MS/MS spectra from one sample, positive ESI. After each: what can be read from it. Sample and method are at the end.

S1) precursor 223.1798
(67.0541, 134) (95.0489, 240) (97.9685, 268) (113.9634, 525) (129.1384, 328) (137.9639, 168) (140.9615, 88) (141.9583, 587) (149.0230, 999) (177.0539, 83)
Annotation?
Best ion formula, uncertain: C13H23N2O+. This spectrum alone may not be enough to confirm it. Much of the strong signal is not assigned to this ion. Elutes at 631 s.

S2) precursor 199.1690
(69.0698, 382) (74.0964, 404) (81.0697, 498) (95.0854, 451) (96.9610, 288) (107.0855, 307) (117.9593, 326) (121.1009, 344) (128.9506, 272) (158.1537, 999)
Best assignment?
Likely formula C12H22O2 ([M+H]+, ion C12H23O2+). (p = 0.94). Elutes at 620 s.
Assigned peaks: 121.1009: C9H13+; 107.0855: C8H11+; 95.0854: C7H11+; 81.0697: C6H9+; 69.0698: C5H9+

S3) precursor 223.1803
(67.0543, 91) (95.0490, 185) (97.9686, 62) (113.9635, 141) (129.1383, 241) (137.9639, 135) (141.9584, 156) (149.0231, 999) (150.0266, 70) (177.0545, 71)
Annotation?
Best ion formula, uncertain: C13H23N2O+. This spectrum alone may not be enough to confirm it. Much of the strong signal is not assigned to this ion. Elutes at 610 s.

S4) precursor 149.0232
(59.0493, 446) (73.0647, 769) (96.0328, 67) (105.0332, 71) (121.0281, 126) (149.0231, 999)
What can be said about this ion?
The ion is C8H5O3+. May be an in-source fragment. Elutes at 612 s.

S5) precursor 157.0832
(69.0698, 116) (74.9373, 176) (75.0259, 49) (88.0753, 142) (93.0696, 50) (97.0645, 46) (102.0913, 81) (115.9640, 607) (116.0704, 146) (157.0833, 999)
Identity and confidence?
Fragments with one fitting formula: 116.0704 C5H10NO2+, 88.0753 C4H10NO+. Elutes at 609 s.

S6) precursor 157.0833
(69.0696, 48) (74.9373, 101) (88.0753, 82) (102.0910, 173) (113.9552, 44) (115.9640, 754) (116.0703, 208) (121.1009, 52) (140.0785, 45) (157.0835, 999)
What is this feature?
Fragments with one fitting formula: 116.0703 C5H10NO2+, 88.0753 C4H10NO+. Elutes at 629 s.

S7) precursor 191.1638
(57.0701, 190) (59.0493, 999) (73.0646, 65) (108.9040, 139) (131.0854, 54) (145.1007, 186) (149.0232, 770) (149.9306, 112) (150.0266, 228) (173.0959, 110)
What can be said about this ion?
Likely formula C10H22O3 ([M+H]+, ion C10H23O3+). Much of the strong signal is not assigned to this ion. Elutes at 620 s.

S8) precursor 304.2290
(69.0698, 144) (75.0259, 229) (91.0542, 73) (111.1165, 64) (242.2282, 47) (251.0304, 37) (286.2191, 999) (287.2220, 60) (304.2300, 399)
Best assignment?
Mass differences fit H2O to 286.2191. Fragments with one fitting formula: 111.1165 C8H15+, 91.0542 C7H7+, 69.0698 C5H9+. Ranked ion formulas (unconfirmed): C16H34NO2S+ 0.38. Elutes at 610 s.

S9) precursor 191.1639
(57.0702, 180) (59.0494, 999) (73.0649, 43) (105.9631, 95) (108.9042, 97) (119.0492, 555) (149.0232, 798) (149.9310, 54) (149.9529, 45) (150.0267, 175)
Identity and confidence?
Likely formula C10H22O3 ([M+H]+, ion C10H23O3+). Much of the strong signal is not assigned to this ion. Elutes at 609 s.

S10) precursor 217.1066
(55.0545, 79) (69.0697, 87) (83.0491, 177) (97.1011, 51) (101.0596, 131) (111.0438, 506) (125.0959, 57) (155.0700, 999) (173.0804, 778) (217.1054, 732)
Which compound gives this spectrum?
[M+H]+ of C10H16O5; a weak lead is Lactone G (AA-DEG), O=C1CCCCC(=O)OCCOCCO1 or something close to it. (p = 0.66). Elutes at 625 s.
Structure candidates, most likely first: Lactone G (AA-DEG), O=C1CCCCC(=O)OCCOCCO1 as [M+H]+: 47%; bis(2-hydroxyethyl) hexanedioate, O=C(CCCCC(=O)OCCO)OCCO as [M+H-H2O]+: 7%; 6-[2-(2-hydroxyethoxy)ethoxy]-6-oxohexanoic acid, O=C(O)CCCCC(=O)OCCOCCO as [M+H-H2O]+: 6%; not listed: 40%
Assigned peaks: 217.1054: precursor; 173.0804: C8H13O4+; 155.0700: C8H11O3+; 125.0959: C8H13O+; 111.0438: C6H7O2+; 101.0596: C5H9O2+; 97.1011: C7H13+; 83.0491: C5H7O+; 69.0697: C5H9+; 55.0545: C4H7+

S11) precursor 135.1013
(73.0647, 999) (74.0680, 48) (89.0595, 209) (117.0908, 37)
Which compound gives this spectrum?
[M+H]+ of C6H14O3, probably 2-(2-Ethoxyethoxy)ethanol, CCOCCOCCO. (p = 0.80). Elutes at 629 s.
Structure candidates for C6H14O3 [M+H]+, most likely first: 2-(2-Ethoxyethoxy)ethanol, CCOCCOCCO: 80%; not listed: 20%
Assigned peaks: 89.0595: C4H9O2+; 73.0647: C4H9O+ (*CCOCC)

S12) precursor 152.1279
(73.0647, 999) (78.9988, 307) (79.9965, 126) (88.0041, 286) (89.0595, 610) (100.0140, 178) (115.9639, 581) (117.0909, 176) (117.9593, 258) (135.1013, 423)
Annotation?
Tentatively 2-(2-Ethoxyethoxy)ethanol, CCOCCOCCO (C6H14O3, [M+NH4]+). Likely class: Organooxygen compounds. (p = 0.67). Elutes at 612 s.
Structure candidates for C6H14O3 [M+NH4]+, most likely first: 2-(2-Ethoxyethoxy)ethanol, CCOCCOCCO: 67%; not listed: 33%
Assigned peaks: 135.1013: C6H15O3+; 117.0909: C6H13O2+; 89.0595: C4H9O2+; 73.0647: C4H9O+

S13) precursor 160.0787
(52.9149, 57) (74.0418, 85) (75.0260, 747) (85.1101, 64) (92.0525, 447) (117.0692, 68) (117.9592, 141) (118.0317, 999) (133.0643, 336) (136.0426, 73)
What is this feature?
Best ion formula, uncertain: C7H14NOS+. (p = 0.57). Elutes at 610 s.
Assigned peaks: 118.0317: C4H8NOS+; 92.0525: C3H10NS+; 75.0260: C3H7S+

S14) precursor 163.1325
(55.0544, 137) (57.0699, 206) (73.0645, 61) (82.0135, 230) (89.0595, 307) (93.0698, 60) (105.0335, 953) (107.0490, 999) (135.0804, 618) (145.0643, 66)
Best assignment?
Likely formula C8H18O3 ([M+H]+, ion C8H19O3+). Much of the strong signal is not assigned to this ion. Elutes at 613 s.

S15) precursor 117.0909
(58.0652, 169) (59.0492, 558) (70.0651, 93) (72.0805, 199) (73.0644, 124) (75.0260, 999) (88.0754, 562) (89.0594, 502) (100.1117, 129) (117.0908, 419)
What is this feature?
The ion is C6H13O2+. Another ion of the same compound would help confirm this. Elutes at 617 s.

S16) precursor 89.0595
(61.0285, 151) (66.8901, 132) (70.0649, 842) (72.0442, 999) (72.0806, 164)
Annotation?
Mass differences fit C2H4 to 61.0285. Fragments with one fitting formula: 61.0285 C2H5O2+. Elutes at 621 s.

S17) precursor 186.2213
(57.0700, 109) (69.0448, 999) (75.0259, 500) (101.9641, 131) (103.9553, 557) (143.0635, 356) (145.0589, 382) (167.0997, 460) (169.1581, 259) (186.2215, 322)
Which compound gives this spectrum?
Best ion formula, uncertain: C12H28N+. This scan alone may not settle the call. Much of the strong signal is not assigned to this ion. Elutes at 631 s.

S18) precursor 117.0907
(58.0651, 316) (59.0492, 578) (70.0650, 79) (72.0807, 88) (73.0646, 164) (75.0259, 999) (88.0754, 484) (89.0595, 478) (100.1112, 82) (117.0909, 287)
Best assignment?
Best ion formula, uncertain: C6H13O2+. Elutes at 628 s.

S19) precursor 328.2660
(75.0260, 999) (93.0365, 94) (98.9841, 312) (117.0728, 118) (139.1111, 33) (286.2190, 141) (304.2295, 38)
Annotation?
Best ion formula, uncertain: C19H38NOS+. This scan alone may not settle the call. (p = 0.80). Elutes at 615 s.
Assigned peaks: 286.2190: C16H32NOS+; 117.0728: C6H13S+; 93.0365: C3H9OS+; 75.0260: C3H7S+

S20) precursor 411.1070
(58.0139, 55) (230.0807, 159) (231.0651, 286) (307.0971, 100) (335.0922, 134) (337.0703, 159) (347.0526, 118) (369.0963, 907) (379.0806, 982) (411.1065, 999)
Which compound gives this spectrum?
Likely formula C22H18O8 ([M+H]+, ion C22H19O8+). (p = 0.83). Elutes at 608 s.
Structure candidates for C22H18O8 [M+H]+, most likely first: Orlandin, COc1cc(=O)oc2c(-c3c(O)cc(C)c4c(OC)cc(=O)oc34)c(O)cc(C)c12: 12%; COc1cc(C)c2c(O)cc(=O)oc2c1-c1c(OC)cc(C)c2c(O)cc(=O)oc12: 6%; not listed: 82%
Assigned peaks: 411.1065: precursor; 379.0806: C21H15O7+; 369.0963: C20H17O7+; 337.0703: C19H13O6+; 335.0922: C20H15O5+; 307.0971: C19H15O4+; 231.0651: C13H11O4+

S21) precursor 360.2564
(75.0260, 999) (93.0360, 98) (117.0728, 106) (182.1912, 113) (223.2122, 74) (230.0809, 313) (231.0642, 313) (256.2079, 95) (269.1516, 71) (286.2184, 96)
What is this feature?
Best ion formula, uncertain: C19H38NO3S+. This scan alone may not settle the call. (p = 0.83). Elutes at 616 s.
Assigned peaks: 286.2184: C16H32NOS+; 117.0728: C6H13S+; 93.0360: C3H9OS+; 75.0260: C3H7S+

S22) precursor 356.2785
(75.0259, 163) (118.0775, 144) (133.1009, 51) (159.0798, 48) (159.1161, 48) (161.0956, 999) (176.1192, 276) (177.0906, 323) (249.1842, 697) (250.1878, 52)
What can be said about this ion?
Tentatively 1,4-bis(2-tert-butylperoxypropan-2-yl)benzene, CC(C)(C)OOC(C)(C)c1ccc(C(C)(C)OOC(C)(C)C)cc1 (C20H34O4, [M+NH4]+). (p = 0.56). Elutes at 613 s.
Structure candidates for C20H34O4 [M+NH4]+, most likely first: 1,4-bis(2-tert-butylperoxypropan-2-yl)benzene, CC(C)(C)OOC(C)(C)c1ccc(C(C)(C)OOC(C)(C)C)cc1: 56%; not listed: 44%
Assigned peaks: 177.0906: C11H13O2+; 176.1192: C12H16O+•; 161.0956: C11H13O+; 159.1161: C12H15+; 159.0798: C11H11O+; 133.1009: C10H13+; 118.0775: C9H10+•

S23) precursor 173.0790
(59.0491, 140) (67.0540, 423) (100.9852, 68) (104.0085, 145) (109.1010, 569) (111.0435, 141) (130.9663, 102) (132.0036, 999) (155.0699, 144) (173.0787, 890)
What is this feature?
Best ion formula, uncertain: C6H14NaO4+. This spectrum alone may not be enough to confirm it. Elutes at 612 s.

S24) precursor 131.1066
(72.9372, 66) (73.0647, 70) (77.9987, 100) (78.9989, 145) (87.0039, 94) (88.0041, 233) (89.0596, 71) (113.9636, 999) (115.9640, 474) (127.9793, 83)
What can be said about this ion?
The ion is C7H15O2+. Another ion of the same compound would help confirm this. Much of the strong signal is not assigned to this ion. Elutes at 611 s.

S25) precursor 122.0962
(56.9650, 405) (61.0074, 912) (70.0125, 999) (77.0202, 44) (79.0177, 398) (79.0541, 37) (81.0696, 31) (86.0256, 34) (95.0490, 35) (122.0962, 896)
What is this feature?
Best ion formula, uncertain: C8H12N+. Another ion of the same compound would help confirm this. Elutes at 617 s.

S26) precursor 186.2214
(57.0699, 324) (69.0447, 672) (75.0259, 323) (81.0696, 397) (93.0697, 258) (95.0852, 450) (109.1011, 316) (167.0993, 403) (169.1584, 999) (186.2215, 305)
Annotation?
Best ion formula, uncertain: C12H28N+. Much of the strong signal is not assigned to this ion. Elutes at 610 s.

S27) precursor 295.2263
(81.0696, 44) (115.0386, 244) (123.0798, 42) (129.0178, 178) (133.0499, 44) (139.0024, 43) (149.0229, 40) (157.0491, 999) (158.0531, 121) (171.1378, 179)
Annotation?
The ion is C18H31O3+. This scan alone may not settle the call. Much of the strong signal is not assigned to this ion. Elutes at 612 s.

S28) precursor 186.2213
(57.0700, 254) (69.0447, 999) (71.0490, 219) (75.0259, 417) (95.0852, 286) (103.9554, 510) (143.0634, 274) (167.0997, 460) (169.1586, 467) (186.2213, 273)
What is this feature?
Best ion formula, uncertain: C12H28N+. This scan alone may not settle the call. Much of the strong signal is not assigned to this ion. Elutes at 620 s.

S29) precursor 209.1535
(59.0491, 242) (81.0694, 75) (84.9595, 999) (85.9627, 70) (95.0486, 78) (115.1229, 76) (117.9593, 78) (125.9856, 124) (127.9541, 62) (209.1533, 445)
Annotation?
The ion is C13H21O2+. This scan alone may not settle the call. Much of the strong signal is not assigned to this ion. Elutes at 621 s.

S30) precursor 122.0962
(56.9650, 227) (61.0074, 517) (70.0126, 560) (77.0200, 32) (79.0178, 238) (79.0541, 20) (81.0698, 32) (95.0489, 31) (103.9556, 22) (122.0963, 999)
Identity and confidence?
Best ion formula, uncertain: C8H12N+. Another ion of the same compound would help confirm this. Elutes at 628 s.

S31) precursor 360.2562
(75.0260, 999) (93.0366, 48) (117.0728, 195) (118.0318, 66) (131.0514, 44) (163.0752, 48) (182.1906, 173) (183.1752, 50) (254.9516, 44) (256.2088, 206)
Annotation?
Best ion formula, uncertain: C19H38NO3S+. Another ion of the same compound would help confirm this. (p = 0.70). Elutes at 626 s.
Assigned peaks: 256.2088: C15H30NS+; 182.1906: C12H24N+; 163.0752: C10H11O2+; 131.0514: C6H11OS+; 118.0318: C4H8NOS+; 117.0728: C6H13S+; 93.0366: C3H9OS+; 75.0260: C3H7S+

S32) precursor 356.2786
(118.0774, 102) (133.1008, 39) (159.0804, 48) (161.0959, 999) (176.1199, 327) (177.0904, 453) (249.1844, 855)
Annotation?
Tentatively 1,4-bis(2-tert-butylperoxypropan-2-yl)benzene, CC(C)(C)OOC(C)(C)c1ccc(C(C)(C)OOC(C)(C)C)cc1 (C20H34O4, [M+NH4]+). (p = 0.57). Elutes at 626 s.
Structure candidates for C20H34O4 [M+NH4]+, most likely first: 1,4-bis(2-tert-butylperoxypropan-2-yl)benzene, CC(C)(C)OOC(C)(C)c1ccc(C(C)(C)OOC(C)(C)C)cc1: 57%; not listed: 43%
Assigned peaks: 177.0904: C11H13O2+; 176.1199: C12H16O+•; 161.0959: C11H13O+; 159.0804: C11H11O+; 118.0774: C9H10+•

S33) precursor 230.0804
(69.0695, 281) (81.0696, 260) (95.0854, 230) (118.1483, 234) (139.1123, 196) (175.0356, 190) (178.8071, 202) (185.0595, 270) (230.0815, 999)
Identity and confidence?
Best ion formula, uncertain: C13H12NO3+. This scan alone may not settle the call. Elutes at 630 s.

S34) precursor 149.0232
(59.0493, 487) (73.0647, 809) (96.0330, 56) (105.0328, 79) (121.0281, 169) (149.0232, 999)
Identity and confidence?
The ion is C8H5O3+. May be an in-source fragment. Elutes at 622 s.

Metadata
Listed for the study as a whole: Aspergillaceae sp., Meruliaceae sp.
MS platform: Q Exactive Plus
Material: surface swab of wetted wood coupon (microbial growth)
Method: reverse phase LC-MS/MS, Q Exactive Plus
Extract: ethanol swab extract
Study: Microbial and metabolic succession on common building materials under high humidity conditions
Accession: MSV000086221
